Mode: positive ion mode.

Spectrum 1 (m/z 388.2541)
83.871 / 2
89.060 / 100 C4H9O2+
109.063 / 2
115.032 / 2
133.086 / 71 C6H13O3+
177.112 / 21 C8H17O4+
344.273 / 2
348.159 / 2
371.228 / 20 C16H35O9+ loss of NH3
Result: Tentatively Octaethylene glycol, OCCOCCOCCOCCOCCOCCOCCOCCO (C16H34O9, [M+NH4]+). Class: Organooxygen compounds. Retention 2.0 min.
Candidates for C16H34O9 [M+NH4]+, with the chance of each: Octaethylene glycol, OCCOCCOCCOCCOCCOCCOCCOCCO 0.53 | none of these 0.47

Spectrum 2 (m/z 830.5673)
71.073 / 7
81.070 / 7 C6H9+
84.081 / 5 C5H10N+
86.096 / 64 C5H12N+
95.085 / 5 C7H11+
104.107 / 6 C5H14NO+
146.982 / 100 C2H5NaO4P+
184.073 / 36
647.498 / 28
788.975 / 6
Result: C46H82NNaO8P+; most likely C46H82NO8P as [M+Na]+. No structure assigned. Retention 2.2 min.

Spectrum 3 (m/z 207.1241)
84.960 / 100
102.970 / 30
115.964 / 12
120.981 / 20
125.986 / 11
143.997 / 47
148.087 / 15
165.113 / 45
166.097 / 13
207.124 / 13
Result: Tentative composition C10H15N4O+. The call may need more than this one scan. Some main peaks are unassigned, so the spectrum may be mixed. Retention 2.2 min.

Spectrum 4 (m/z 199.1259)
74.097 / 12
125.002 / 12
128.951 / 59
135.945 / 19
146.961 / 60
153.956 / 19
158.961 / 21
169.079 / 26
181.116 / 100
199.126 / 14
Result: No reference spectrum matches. Formula: undetermined. Neutral losses: H2O to 181.116. Retention 2.0 min.

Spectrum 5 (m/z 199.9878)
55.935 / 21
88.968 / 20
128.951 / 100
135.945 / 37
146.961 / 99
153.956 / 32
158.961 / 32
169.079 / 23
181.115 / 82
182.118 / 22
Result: Likely inorganic or metal-containing ion. Retention 2.0 min.

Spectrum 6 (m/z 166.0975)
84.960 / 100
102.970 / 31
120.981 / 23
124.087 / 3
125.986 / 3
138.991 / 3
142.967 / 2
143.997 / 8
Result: Tentative composition C8H12N3O+. The call may need more than this one scan. Some main peaks are unassigned, so the spectrum may be mixed. Retention 1.9 min.

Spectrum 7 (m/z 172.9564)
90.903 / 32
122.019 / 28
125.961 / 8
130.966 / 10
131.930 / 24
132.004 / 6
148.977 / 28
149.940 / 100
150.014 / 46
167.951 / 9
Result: Likely inorganic or metal-containing ion. Retention 2.2 min.

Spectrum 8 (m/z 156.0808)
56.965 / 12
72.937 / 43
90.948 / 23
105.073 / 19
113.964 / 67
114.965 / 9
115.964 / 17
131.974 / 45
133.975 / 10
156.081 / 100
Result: Likely inorganic or metal-containing ion. Retention 2.1 min.

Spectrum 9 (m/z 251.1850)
59.050 / 100 C3H7O+
117.091 / 15 C6H13O2+
139.935 / 3
143.881 / 3
183.116 / 3
193.084 / 12
Result: [M+H]+ of C12H26O5; a weak lead is Tetrapropylene glycol, CC(O)COC(C)COC(C)COC(C)CO or something close to it. Retention 2.2 min.
Candidates for C12H26O5 [M+H]+, with the chance of each: Tetrapropylene glycol, CC(O)COC(C)COC(C)COC(C)CO 0.31 | CC(O)COC(C)COCC(C)OCC(C)O 0.06 | 1-[2-[2-(2-hydroxypropoxy)propoxy]propoxy]propan-2-ol, CC(O)COCC(C)OCC(C)OCC(C)O 0.05 | CC(O)COCC(C)OC(C)COCC(C)O 0.05 | 3-[3-[3-(3-hydroxypropoxy)propoxy]propoxy]propan-1-ol, OCCCOCCCOCCCOCCCO 0.05 | none of these 0.48

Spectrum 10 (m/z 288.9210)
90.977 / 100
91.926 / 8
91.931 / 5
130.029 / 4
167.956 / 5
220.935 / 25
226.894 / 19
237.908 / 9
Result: Likely inorganic or metal-containing ion. Retention 2.3 min.

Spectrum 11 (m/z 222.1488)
58.066 / 11 C3H8N+
111.968 / 3
119.086 / 14 C9H11+
145.065 / 23 C10H9O+ loss of C3H11NO
153.980 / 3
163.075 / 100 C10H11O2+ loss of C3H9N
164.079 / 4
176.981 / 4
199.997 / 7
222.149 / 82 C13H20NO2+ precursor
Result: Tentative composition C13H20NO2+. Retention 2.0 min.

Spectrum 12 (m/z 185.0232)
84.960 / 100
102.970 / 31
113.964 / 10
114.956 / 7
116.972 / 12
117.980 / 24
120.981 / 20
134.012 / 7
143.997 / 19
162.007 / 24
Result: Likely inorganic or metal-containing ion. Retention 2.0 min.

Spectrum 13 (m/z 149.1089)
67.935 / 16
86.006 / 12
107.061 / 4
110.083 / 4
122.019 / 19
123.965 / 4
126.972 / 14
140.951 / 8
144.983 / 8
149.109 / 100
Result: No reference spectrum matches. Formula: undetermined. Retention 2.2 min.

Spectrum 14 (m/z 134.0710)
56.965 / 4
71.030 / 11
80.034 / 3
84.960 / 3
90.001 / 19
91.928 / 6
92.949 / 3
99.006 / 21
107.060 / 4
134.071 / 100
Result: Tentative composition C7H8N3+. The call may need more than this one scan. Retention 2.1 min.

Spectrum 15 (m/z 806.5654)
81.070 / 9 C6H9+
86.096 / 65 C5H12N+
95.086 / 9 C7H11+
146.982 / 85 C2H5NaO4P+
184.074 / 100
601.521 / 5 C39H69O4+
623.501 / 31
747.490 / 8 C41H73NaO8P+ loss of C3H9N
781.525 / 6
806.570 / 8 C44H82NNaO8P+ precursor
Result: Tentative composition C44H82NNaO8P+. Retention 2.3 min.

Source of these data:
Instrument: Q Exactive
Run type: blank
Method: Luna 1.6 um C18 Polar
Dataset: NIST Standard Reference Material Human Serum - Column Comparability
Keywords: GNPS, NIST, Serum, Chromatography
